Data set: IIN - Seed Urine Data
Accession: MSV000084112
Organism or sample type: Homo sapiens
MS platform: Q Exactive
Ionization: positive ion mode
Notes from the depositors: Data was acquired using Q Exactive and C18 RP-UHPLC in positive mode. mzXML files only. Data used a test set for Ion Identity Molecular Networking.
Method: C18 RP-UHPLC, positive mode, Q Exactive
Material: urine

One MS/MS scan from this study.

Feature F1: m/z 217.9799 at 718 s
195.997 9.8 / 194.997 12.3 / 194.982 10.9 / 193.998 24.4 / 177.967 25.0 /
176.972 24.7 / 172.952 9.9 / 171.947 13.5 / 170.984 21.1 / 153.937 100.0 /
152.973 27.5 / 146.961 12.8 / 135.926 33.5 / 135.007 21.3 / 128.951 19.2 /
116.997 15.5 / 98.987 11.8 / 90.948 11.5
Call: Likely inorganic or metal-containing ion. Estimated probability 0.80.
